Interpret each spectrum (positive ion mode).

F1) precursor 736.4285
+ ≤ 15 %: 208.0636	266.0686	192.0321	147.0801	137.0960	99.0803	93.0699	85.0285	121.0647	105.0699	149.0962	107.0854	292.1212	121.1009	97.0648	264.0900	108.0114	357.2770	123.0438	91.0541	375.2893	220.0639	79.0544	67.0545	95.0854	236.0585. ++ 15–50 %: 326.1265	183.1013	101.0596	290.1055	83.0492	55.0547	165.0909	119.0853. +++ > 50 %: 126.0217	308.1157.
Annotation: Ranked ion formulas (unconfirmed): C36H66NO12S+ (score 0.52, explains 100%). Assuming C36H66NO12S+: assigned ions: 326.1265 C12H24NO7S+, 308.1157 C12H22NO6S+, 290.1055 C12H20NO5S+, 266.0686 C9H16NO6S+, 208.0636 C7H14NO4S+, 192.0321 C6H10NO4S+, 183.1013 C10H15O3+, 165.0909 C10H13O2+, 149.0962 C10H13O+, 147.0801 C10H11O+, 137.0960 C9H13O+, 121.0647 C8H9O+, 119.0853 C9H11+, 105.0699 C8H9+, 101.0596 C5H9O2+, 99.0803 C6H11O+, 93.0699 C7H9+, 85.0285 C4H5O2+, 83.0492 C5H7O+, 55.0547 C4H7+. tR 5.1 min.

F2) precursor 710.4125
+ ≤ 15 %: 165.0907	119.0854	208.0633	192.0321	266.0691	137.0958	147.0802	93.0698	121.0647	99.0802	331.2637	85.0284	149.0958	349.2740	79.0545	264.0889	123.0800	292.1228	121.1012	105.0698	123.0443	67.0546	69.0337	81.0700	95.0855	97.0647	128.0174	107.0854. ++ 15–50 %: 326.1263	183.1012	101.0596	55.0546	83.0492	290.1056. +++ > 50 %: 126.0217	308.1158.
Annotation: Fragments with one fitting formula: 137.0958 C9H13O+, 121.0647 C8H9O+, 119.0854 C9H11+, 101.0596 C5H9O2+, 99.0802 C6H11O+, 93.0698 C7H9+, 83.0492 C5H7O+, 55.0546 C4H7+. Ranked ion formulas (unconfirmed): C34H64NO12S+ (score 0.46, explains 100%). tR 5.0 min.

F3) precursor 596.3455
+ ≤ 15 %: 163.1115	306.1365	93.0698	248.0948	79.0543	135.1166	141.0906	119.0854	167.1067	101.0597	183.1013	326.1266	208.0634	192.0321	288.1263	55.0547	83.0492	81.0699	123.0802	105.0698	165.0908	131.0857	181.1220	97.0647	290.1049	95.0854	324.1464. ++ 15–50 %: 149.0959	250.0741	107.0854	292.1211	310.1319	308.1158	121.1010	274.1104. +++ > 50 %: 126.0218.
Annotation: Tentative composition C28H54NO10S+. Estimated probability 0.54. tR 5.0 min.
Fragment ions: 55.0547: C4H7+; 79.0543: C6H7+; 93.0698: C7H9+; 101.0597: C5H9O2+; 107.0854: C8H11+; 119.0854: C9H11+; 126.0218: C2H8NO3S+; 141.0906: C8H13O2+; 149.0959: C10H13O+; 163.1115: C11H15O+; 167.1067: C10H15O2+; 183.1013: C10H15O3+; 192.0321: C6H10NO4S+; 208.0634: C7H14NO4S+; 248.0948: C10H18NO4S+; 250.0741: C9H16NO5S+; 274.1104: C12H20NO4S+; 288.1263: C13H22NO4S+; 292.1211: C12H22NO5S+; 306.1365: C13H24NO5S+; 308.1158: C12H22NO6S+; 310.1319: C12H24NO6S+; 326.1266: C12H24NO7S+

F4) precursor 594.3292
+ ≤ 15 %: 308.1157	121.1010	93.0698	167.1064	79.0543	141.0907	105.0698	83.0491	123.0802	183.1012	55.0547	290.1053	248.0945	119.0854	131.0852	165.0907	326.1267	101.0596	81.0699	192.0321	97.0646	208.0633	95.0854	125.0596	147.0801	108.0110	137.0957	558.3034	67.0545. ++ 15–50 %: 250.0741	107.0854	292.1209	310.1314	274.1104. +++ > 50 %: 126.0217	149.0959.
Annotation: Tentative composition C28H52NO10S+. Estimated probability 0.59. tR 5.0 min.
Fragment ions: 55.0547: C4H7+; 79.0543: C6H7+; 83.0491: C5H7O+; 93.0698: C7H9+; 105.0698: C8H9+; 107.0854: C8H11+; 119.0854: C9H11+; 123.0802: C8H11O+; 126.0217: C2H8NO3S+; 131.0852: C10H11+; 141.0907: C8H13O2+; 149.0959: C10H13O+; 165.0907: C10H13O2+; 167.1064: C10H15O2+; 183.1012: C10H15O3+; 248.0945: C10H18NO4S+; 250.0741: C9H16NO5S+; 274.1104: C12H20NO4S+; 290.1053: C12H20NO5S+; 292.1209: C12H22NO5S+; 308.1157: C12H22NO6S+; 310.1314: C12H24NO6S+

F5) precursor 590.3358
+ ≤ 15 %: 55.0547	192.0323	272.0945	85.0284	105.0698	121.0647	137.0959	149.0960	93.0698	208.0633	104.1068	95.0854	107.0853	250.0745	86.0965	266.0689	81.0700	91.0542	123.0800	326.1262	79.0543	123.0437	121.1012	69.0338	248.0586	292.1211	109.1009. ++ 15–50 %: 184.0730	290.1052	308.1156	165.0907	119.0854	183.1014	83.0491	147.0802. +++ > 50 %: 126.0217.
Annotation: Fragments with one fitting formula: 149.0960 C10H13O+, 137.0959 C9H13O+, 123.0800 C8H11O+, 121.0647 C8H9O+, 119.0854 C9H11+, 107.0853 C8H11+, 105.0698 C8H9+, 104.1068 C5H14NO+, 95.0854 C7H11+, 93.0698 C7H9+, 91.0542 C7H7+, 86.0965 C5H12N+, 85.0284 C4H5O2+, 83.0491 C5H7O+, 81.0700 C6H9+, 55.0547 C4H7+. Ranked ion formulas (unconfirmed): C29H52NO9S+ (score 0.16, explains 100%). tR 5.1 min.

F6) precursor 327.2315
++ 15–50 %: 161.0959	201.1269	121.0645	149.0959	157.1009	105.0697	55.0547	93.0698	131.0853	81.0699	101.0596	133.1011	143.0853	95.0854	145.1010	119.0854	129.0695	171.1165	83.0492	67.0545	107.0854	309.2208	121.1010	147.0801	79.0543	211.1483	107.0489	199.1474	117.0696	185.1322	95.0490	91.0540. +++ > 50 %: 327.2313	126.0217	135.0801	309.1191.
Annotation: The ion is C22H31O2+. Estimated probability 0.97. tR 5.0 min.
Fragment ions: 55.0547: C4H7+; 67.0545: C5H7+; 79.0543: C6H7+; 81.0699: C6H9+; 83.0492: C5H7O+; 91.0540: C7H7+; 93.0698: C7H9+; 95.0490: C6H7O+; 95.0854: C7H11+; 101.0596: C5H9O2+; 105.0697: C8H9+; 107.0489: C7H7O+; 107.0854: C8H11+; 117.0696: C9H9+; 119.0854: C9H11+; 121.0645: C8H9O+; 129.0695: C10H9+; 131.0853: C10H11+; 135.0801: C9H11O+; 143.0853: C11H11+; 145.1010: C11H13+; 147.0801: C10H11O+; 149.0959: C10H13O+; 157.1009: C12H13+; 161.0959: C11H13O+; 171.1165: C13H15+; 185.1322: C14H17+; 199.1474: C15H19+; 201.1269: C14H17O+; 211.1483: C16H19+; 309.2208: C22H29O+ (H2O lost); 327.2313: precursor

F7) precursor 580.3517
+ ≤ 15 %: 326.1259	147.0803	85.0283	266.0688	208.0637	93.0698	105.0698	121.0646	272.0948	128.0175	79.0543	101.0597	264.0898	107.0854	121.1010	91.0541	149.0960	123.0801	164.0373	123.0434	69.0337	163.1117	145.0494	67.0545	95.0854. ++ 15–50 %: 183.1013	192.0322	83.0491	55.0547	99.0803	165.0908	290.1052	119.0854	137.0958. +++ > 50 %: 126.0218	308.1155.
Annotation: Fragments with one fitting formula: 137.0958 C9H13O+, 121.0646 C8H9O+, 119.0854 C9H11+, 105.0698 C8H9+, 101.0597 C5H9O2+, 99.0803 C6H11O+, 93.0698 C7H9+, 85.0283 C4H5O2+, 83.0491 C5H7O+, 79.0543 C6H7+, 55.0547 C4H7+. Ranked ion formulas (unconfirmed): C28H54NO9S+ (score 0.38, explains 100%). tR 5.0 min.

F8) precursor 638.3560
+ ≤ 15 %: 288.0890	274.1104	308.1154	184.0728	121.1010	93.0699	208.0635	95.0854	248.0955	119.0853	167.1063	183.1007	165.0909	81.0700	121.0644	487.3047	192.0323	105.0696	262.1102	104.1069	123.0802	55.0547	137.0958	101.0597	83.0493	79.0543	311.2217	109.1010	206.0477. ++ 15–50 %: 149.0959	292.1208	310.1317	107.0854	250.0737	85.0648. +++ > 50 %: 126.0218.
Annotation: Fragments with one fitting formula: 149.0959 C10H13O+, 121.0644 C8H9O+, 119.0853 C9H11+, 107.0854 C8H11+, 105.0696 C8H9+, 95.0854 C7H11+, 93.0699 C7H9+, 85.0648 C5H9O+, 81.0700 C6H9+. tR 5.0 min.

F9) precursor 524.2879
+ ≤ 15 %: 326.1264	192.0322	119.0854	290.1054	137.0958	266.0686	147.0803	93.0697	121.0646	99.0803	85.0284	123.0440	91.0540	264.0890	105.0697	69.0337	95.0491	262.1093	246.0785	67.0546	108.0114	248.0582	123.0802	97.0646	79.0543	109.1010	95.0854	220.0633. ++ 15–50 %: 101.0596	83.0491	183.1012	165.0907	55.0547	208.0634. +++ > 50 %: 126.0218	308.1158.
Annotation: Fragments with one fitting formula: 137.0958 C9H13O+, 121.0646 C8H9O+, 119.0854 C9H11+, 101.0596 C5H9O2+, 93.0697 C7H9+, 83.0491 C5H7O+, 55.0547 C4H7+. Ranked ion formulas (unconfirmed): C24H46NO9S+ (score 0.29, explains 100%). tR 5.0 min.

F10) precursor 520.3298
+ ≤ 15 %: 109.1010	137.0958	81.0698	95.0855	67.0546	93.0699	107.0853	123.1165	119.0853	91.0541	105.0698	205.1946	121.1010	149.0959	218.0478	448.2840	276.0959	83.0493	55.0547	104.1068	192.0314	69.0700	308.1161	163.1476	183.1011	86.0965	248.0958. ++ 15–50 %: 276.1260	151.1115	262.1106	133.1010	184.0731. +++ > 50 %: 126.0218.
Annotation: Tentative composition C26H50NO7S+. Estimated probability 0.61. tR 5.1 min.
Fragment ions: 67.0546: C5H7+; 81.0698: C6H9+; 91.0541: C7H7+; 93.0699: C7H9+; 95.0855: C7H11+; 105.0698: C8H9+; 107.0853: C8H11+; 109.1010: C8H13+; 119.0853: C9H11+; 126.0218: C2H8NO3S+; 137.0958: C9H13O+; 151.1115: C10H15O+; 184.0731: C9H12O4+•; 262.1106: C11H20NO4S+; 276.1260: C12H22NO4S+
Structure candidates, most likely first: CCCCCCCCC1OC2(CCCCCCCCCC(=O)NCCS(=O)(=O)O)OC1CCC2O as [M+H]+ (in silico): 0.05; CCC1C(O)C2C3CCC(C(C)CCCOS(=O)(=O)O)C3(C)CC(O)C2C2(C)CCC(O)CC12 as [M+NH4]+: 0.05; not listed: 0.90

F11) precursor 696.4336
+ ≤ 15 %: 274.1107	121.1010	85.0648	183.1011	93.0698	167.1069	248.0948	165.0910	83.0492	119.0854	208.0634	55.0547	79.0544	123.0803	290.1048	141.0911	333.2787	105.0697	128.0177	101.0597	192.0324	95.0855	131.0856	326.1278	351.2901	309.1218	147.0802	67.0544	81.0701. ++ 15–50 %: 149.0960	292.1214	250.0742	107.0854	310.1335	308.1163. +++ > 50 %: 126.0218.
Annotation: Fragments with one fitting formula: 167.1069 C10H15O2+, 149.0960 C10H13O+, 141.0911 C8H13O2+, 123.0803 C8H11O+, 119.0854 C9H11+, 107.0854 C8H11+, 105.0697 C8H9+, 101.0597 C5H9O2+, 93.0698 C7H9+, 85.0648 C5H9O+, 83.0492 C5H7O+, 79.0544 C6H7+, 55.0547 C4H7+. tR 5.0 min.

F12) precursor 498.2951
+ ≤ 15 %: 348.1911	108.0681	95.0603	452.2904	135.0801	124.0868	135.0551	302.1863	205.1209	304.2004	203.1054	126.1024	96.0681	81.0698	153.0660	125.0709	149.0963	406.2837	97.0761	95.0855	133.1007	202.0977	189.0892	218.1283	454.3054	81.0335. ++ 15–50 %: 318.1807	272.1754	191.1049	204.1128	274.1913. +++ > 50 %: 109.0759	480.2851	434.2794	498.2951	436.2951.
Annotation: C28H40N3O5+; most likely C28H39N3O5 as [M+H]+. No structure assigned. Estimated probability 0.82. tR 5.1 min.
Fragment ions: 81.0698: C6H9+; 95.0603: C5H7N2+; 108.0681: C6H8N2+•; 109.0759: C6H9N2+; 124.0868: C6H10N3+; 125.0709: C6H9N2O+; 126.1024: C6H12N3+; 135.0551: C7H7N2O+; 135.0801: C9H11O+; 149.0963: C10H13O+; 153.0660: C7H9N2O2+; 191.1049: C10H13N3O+•; 204.1128: C11H14N3O+; 272.1754: C16H22N3O+; 274.1913: C16H24N3O+; 302.1863: C17H24N3O2+; 304.2004: C17H26N3O2+; 318.1807: C17H24N3O3+; 348.1911: C18H26N3O4+; 434.2794: C27H36N3O2+ (CH2O2 + H2O lost); 436.2951: C27H38N3O2+ (CH2O3 lost); 452.2904: C27H38N3O3+ (CH2O2 lost); 480.2851: C28H38N3O4+ (H2O lost); 498.2951: precursor

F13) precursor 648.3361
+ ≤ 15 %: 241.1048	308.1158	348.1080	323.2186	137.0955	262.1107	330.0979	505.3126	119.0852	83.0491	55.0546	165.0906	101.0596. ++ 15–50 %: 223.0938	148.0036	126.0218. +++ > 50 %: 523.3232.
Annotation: Ranked ion formulas (unconfirmed): C29H55NNaO11S+ (score 0.12, explains 100%). tR 5.1 min.

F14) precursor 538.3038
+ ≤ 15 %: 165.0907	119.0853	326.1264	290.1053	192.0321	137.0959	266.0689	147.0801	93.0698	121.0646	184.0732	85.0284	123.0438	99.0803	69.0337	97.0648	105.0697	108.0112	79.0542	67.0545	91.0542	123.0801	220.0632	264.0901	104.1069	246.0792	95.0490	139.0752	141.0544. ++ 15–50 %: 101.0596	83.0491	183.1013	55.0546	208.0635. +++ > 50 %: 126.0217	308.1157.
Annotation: Ranked ion formulas (unconfirmed): C25H48NO9S+ (score 0.82, explains 100%). Assuming C25H48NO9S+: main product ions: 326.1264 C12H24NO7S+, 308.1157 C12H22NO6S+, 290.1053 C12H20NO5S+, 266.0689 C9H16NO6S+, 208.0635 C7H14NO4S+, 192.0321 C6H10NO4S+, 183.1013 C10H15O3+, 165.0907 C10H13O2+, 147.0801 C10H11O+, 137.0959 C9H13O+, 123.0438 C7H7O2+, 121.0646 C8H9O+, 119.0853 C9H11+, 101.0596 C5H9O2+, 93.0698 C7H9+, 85.0284 C4H5O2+, 83.0491 C5H7O+, 55.0546 C4H7+. tR 5.1 min.

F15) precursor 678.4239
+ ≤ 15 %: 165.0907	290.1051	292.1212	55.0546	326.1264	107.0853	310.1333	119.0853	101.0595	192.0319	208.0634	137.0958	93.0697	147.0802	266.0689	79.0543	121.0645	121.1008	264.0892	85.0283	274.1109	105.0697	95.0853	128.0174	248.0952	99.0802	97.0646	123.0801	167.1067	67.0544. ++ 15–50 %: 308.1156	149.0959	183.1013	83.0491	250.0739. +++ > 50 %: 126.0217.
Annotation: Tentative composition C34H64NO10S+. Estimated probability 0.65. tR 5.0 min.
Fragment ions: 55.0546: C4H7+; 79.0543: C6H7+; 83.0491: C5H7O+; 85.0283: C4H5O2+; 93.0697: C7H9+; 95.0853: C7H11+; 99.0802: C6H11O+; 101.0595: C5H9O2+; 105.0697: C8H9+; 107.0853: C8H11+; 119.0853: C9H11+; 121.0645: C8H9O+; 126.0217: C2H8NO3S+; 137.0958: C9H13O+; 147.0802: C10H11O+; 149.0959: C10H13O+; 165.0907: C10H13O2+; 183.1013: C10H15O3+; 192.0319: C6H10NO4S+; 208.0634: C7H14NO4S+; 248.0952: C10H18NO4S+; 250.0739: C9H16NO5S+; 264.0892: C10H18NO5S+; 266.0689: C9H16NO6S+; 274.1109: C12H20NO4S+; 290.1051: C12H20NO5S+; 292.1212: C12H22NO5S+; 308.1156: C12H22NO6S+; 326.1264: C12H24NO7S+

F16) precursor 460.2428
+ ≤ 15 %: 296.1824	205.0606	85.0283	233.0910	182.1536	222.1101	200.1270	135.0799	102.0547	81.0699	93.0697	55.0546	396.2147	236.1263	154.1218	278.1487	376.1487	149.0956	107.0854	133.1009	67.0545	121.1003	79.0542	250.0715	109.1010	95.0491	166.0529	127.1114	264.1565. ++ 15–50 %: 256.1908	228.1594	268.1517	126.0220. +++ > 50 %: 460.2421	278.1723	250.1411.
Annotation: Fragments with one fitting formula: 102.0547 C4H8NO2+, 93.0697 C7H9+, 85.0283 C4H5O2+, 81.0699 C6H9+. tR 5.1 min.

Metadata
Source given for the study: environmental samples
Mass spectrometer: Q Exactive
Preparation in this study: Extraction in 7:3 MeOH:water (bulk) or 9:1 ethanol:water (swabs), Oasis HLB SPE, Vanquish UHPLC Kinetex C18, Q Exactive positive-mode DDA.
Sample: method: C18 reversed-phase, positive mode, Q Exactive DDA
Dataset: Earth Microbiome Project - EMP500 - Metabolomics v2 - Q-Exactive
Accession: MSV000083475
